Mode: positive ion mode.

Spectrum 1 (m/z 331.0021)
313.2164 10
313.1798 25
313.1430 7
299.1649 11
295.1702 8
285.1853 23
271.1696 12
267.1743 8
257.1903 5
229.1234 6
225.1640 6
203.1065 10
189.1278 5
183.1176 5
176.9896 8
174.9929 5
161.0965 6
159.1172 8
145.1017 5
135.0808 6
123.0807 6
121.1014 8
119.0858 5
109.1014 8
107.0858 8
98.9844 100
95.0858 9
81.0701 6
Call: Low-mass fragments fit 123.0807 C8H11O+, 121.1014 C9H13+, 119.0858 C9H11+, 109.1014 C8H13+, 107.0858 C8H11+, 95.0858 C7H11+, 81.0701 C6H9+. RT = 17.4 min

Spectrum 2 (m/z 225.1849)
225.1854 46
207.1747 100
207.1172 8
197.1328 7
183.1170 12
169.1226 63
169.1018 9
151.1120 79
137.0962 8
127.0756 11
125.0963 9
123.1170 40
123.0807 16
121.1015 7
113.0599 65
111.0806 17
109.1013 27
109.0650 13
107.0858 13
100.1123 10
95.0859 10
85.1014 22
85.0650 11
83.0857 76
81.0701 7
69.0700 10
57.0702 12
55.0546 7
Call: Ion C14H25O2+, likely [M+H]+ of C14H24O2; structure open. Estimated probability 0.75. RT = 17.6 min.
Fragment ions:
  225.1854: C14H25O2+ precursor
  207.1747: C14H23O+ (H2O lost)
  169.1226: C10H17O2+ (C4H8 lost)
  151.1120: C10H15O+ (C4H10O lost)
  137.0962: C9H13O+ (C5H12O lost)
  127.0756: C7H11O2+ (C7H14 lost)
  125.0963: C8H13O+
  123.1170: C9H15+
  123.0807: C8H11O+
  121.1015: C9H13+
  113.0599: C6H9O2+
  111.0806: C7H11O+
  109.1013: C8H13+
  109.0650: C7H9O+
  107.0858: C8H11+
  95.0859: C7H11+
  85.1014: C6H13+
  85.0650: C5H9O+
  83.0857: C6H11+
  81.0701: C6H9+
  69.0700: C5H9+
  57.0702: C4H9+
  55.0546: C4H7+

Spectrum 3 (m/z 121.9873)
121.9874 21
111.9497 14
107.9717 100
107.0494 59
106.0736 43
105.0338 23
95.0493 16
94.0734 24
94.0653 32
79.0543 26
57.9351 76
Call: Likely inorganic or metal-containing ion. This scan alone may not settle the call. Estimated probability 0.78. RT = 17.5 min

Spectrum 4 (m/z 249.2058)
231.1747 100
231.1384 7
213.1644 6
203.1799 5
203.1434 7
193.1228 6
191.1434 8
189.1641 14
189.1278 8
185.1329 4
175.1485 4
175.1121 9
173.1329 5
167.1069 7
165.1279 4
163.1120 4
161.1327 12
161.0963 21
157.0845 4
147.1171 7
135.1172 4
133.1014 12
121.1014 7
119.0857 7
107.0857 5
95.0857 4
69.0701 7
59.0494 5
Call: Best ion formula, uncertain: C13H29O4+. This spectrum alone may not be enough to confirm it. Some main peaks are unassigned, so the spectrum may be mixed. RT = 17.4 min

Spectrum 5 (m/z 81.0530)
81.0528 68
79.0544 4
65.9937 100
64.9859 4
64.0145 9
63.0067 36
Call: Best ion formula, uncertain: C5H6N+. The selected precursor is its M+1 isotope peak. RT = 17.4 min

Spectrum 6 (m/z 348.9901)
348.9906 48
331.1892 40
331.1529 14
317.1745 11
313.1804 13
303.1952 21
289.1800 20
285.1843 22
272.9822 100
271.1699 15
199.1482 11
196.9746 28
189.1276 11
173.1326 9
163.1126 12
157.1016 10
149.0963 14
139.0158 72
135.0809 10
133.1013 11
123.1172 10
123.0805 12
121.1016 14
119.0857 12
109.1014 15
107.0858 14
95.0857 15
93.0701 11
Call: Likely Tris(1-chloro-2-propyl)phosphate, CC(CCl)OP(=O)(OC(C)CCl)OC(C)CCl or a close isomer (C9H18Cl3O4P, [M+Na]+). Estimated probability 0.80. RT = 17.4 min.
Fragment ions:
  348.9906: C9H18Cl3NaO4P+ precursor
  135.0809: C9H11O+
  123.1172: C9H15+
  123.0805: C8H11O+
  121.1016: C9H13+
  119.0857: C9H11+
  109.1014: C8H13+
  107.0858: C8H11+
  95.0857: C7H11+
  93.0701: C7H9+
Possible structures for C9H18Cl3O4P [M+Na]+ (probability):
  Tris(1-chloro-2-propyl)phosphate, CC(CCl)OP(=O)(OC(C)CCl)OC(C)CCl 0.36
  Tris(3-chloropropyl) phosphate, O=P(OCCCCl)(OCCCCl)OCCCCl 0.07
  Tris(2-chloropropyl) phosphate, CC(Cl)COP(=O)(OCC(C)Cl)OCC(C)Cl 0.05
  something else 0.52

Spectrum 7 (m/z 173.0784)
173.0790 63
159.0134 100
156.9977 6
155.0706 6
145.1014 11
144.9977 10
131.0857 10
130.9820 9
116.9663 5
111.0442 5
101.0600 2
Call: Best ion formula, uncertain: C6H14NaO4+. Another ion of the same compound would help confirm this. RT = 17.6 min

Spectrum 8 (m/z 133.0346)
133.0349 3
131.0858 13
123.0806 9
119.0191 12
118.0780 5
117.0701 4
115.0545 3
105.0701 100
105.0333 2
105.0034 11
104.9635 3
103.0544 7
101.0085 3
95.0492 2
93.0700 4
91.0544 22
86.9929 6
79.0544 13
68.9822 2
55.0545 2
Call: Likely magnesium adduct ion: MgC3H9O4+. This scan alone may not settle the call. Estimated probability 0.81. RT = 17.5 min

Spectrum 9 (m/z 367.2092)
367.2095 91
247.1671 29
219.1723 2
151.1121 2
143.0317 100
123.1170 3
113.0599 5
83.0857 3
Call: Ion C18H32NaO6+, likely [M+Na]+ of C18H32O6; structure open. Estimated probability 0.75. RT = 17.5 min.
Fragment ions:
  367.2095: C18H32NaO6+ precursor
  247.1671: C14H24NaO2+
  143.0317: C4H8NaO4+
  113.0599: C6H9O2+

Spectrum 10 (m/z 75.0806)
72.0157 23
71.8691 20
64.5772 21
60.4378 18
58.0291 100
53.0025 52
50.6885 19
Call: Best ion formula, uncertain: C4H11O+. RT = 17.5 min

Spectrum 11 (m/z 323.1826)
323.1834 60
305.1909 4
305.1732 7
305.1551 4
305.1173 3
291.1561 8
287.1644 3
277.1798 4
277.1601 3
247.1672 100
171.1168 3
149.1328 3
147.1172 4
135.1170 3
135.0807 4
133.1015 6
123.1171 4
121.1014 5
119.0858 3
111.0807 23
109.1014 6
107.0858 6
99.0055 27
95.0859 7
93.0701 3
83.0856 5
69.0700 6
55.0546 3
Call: Ion C16H28NaO5+, likely [M+Na]+ of C16H28O5; structure open. Estimated probability 0.77. RT = 17.5 min.
Fragment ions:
  323.1834: C16H28NaO5+ precursor
  305.1732: C16H26NaO4+ (H2O lost)
  291.1561: C15H24NaO4+ (CH4O lost)
  247.1672: C14H24NaO2+ (C2H4O3 lost)
  147.1172: C11H15+
  133.1015: C10H13+
  121.1014: C9H13+
  111.0807: C7H11O+
  109.1014: C8H13+
  107.0858: C8H11+
  99.0055: C2H4NaO3+
  95.0859: C7H11+
  83.0856: C6H11+
  69.0700: C5H9+

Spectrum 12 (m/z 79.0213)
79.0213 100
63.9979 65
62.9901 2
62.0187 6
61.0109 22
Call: Best structure, with high confidence: Dimethyl sulfoxide, C[S+](C)[O-] (C2H6OS, [M+H]+). Estimated probability 0.90. RT = 17.4 min.
Fragment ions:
  79.0213: C2H7OS+ precursor
  61.0109: C2H5S+ (H2O lost)
Possible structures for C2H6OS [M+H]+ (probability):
  Dimethyl sulfoxide, C[S+](C)[O-] 0.90
  something else 0.10

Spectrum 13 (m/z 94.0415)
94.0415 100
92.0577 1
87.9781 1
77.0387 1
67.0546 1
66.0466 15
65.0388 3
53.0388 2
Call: Precursor loses CO to 66.0466. Low-mass fragments fit 77.0387 C6H5+, 65.0388 C5H5+, 53.0388 C4H5+. RT = 17.6 min

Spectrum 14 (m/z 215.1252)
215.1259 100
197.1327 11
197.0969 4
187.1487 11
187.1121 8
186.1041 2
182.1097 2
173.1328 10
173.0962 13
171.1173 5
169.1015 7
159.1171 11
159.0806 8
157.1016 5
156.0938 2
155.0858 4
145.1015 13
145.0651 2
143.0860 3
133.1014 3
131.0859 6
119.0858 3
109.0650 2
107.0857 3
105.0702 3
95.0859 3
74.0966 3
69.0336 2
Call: Low-mass fragments fit 74.0966 C4H12N+. RT = 17.6 min

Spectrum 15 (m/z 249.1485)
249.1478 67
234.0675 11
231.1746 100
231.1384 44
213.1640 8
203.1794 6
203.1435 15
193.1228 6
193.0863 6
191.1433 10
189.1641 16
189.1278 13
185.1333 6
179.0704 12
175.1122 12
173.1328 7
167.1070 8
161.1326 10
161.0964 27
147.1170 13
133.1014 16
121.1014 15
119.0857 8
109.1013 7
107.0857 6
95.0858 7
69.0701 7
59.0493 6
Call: Ion C15H21O3+, likely [M+H]+ of C15H20O3; structure open. Class: Prenol lipids. Estimated probability 0.88. RT = 17.5 min.
Fragment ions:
  249.1478: C15H21O3+ precursor
  231.1384: C15H19O2+ (H2O lost)
  203.1435: C14H19O+ (CH2O2 lost)
  193.1228: C12H17O2+ (C3H4O lost)
  193.0863: C11H13O3+ (C4H8 lost)
  191.1433: C13H19O+ (C2H2O2 lost)
  189.1278: C13H17O+ (C2H4O2 lost)
  185.1333: C14H17+ (CH2O2 + H2O lost)
  179.0704: C10H11O3+ (C5H10 lost)
  175.1122: C12H15O+ (C3H6O2 lost)
  173.1328: C13H17+ (C2H4O3 lost)
  167.1070: C10H15O2+ (C5H6O lost)
  161.1326: C12H17+ (C3H4O3 lost)
  161.0964: C11H13O+ (C4H8O2 lost)
  147.1170: C11H15+
  133.1014: C10H13+
  121.1014: C9H13+
  119.0857: C9H11+
  109.1013: C8H13+
  107.0857: C8H11+
  95.0858: C7H11+
  69.0701: C5H9+
  59.0493: C3H7O+

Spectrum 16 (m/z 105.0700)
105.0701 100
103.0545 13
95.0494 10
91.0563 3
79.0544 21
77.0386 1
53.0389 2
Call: Composition C8H9+; not identified further. RT = 17.4 min

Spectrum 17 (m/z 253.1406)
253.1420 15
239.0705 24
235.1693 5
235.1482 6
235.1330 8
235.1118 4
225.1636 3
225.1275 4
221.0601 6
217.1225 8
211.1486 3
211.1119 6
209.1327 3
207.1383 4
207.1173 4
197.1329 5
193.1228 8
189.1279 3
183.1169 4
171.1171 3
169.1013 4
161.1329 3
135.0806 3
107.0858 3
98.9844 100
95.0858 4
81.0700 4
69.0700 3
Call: Best ion formula, uncertain: C12H22NaO4+. This scan alone may not settle the call. Estimated probability 0.73. RT = 17.5 min.
Fragment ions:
  253.1420: C12H22NaO4+ precursor
  193.1228: C12H17O2+ (H5NaO2 lost)
  95.0858: C7H11+
  81.0700: C6H9+
Possible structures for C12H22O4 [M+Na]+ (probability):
  Dodecanedioic acid, O=C(O)CCCCCCCCCCC(=O)O 0.33
  11-methoxy-11-oxoundecanoic acid, COC(=O)CCCCCCCCCC(=O)O 0.03
  something else 0.64

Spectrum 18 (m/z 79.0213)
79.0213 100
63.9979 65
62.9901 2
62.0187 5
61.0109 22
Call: Best structure, with high confidence: Dimethyl sulfoxide, C[S+](C)[O-] (C2H6OS, [M+H]+). Estimated probability 0.90. RT = 17.6 min.
Fragment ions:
  79.0213: C2H7OS+ precursor
  61.0109: C2H5S+ (H2O lost)
Possible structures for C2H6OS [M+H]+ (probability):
  Dimethyl sulfoxide, C[S+](C)[O-] 0.90
  something else 0.10

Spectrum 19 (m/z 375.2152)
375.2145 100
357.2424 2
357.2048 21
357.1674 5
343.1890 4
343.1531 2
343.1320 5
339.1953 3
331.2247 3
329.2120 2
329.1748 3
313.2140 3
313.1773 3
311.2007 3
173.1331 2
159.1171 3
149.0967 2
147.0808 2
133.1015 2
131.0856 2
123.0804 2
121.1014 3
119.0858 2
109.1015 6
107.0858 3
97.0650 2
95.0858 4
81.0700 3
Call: Best ion formula, uncertain: C20H32NaO5+. Estimated probability 0.68. RT = 17.4 min.
Fragment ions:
  375.2145: C20H32NaO5+ precursor
  357.2048: C20H30NaO4+ (H2O lost)
  343.1890: C19H28NaO4+ (CH4O lost)
  331.2247: C19H32NaO3+ (CO2 lost)
  313.2140: C19H30NaO2+ (CH2O3 lost)
  313.1773: C18H26NaO3+ (C2H6O2 lost)
  173.1331: C13H17+
  159.1171: C12H15+
  149.0967: C10H13O+
  147.0808: C10H11O+
  133.1015: C10H13+
  131.0856: C10H11+
  123.0804: C8H11O+
  121.1014: C9H13+
  119.0858: C9H11+
  109.1015: C8H13+
  107.0858: C8H11+
  97.0650: C6H9O+
  95.0858: C7H11+
  81.0700: C6H9+

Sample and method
MS platform: Q Exactive HF
Material: river surface water
Extract: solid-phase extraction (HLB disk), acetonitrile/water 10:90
Method: LC-HRMS Q Exactive HF, positive mode
Setting: river, Luxembourg monitoring
Dataset: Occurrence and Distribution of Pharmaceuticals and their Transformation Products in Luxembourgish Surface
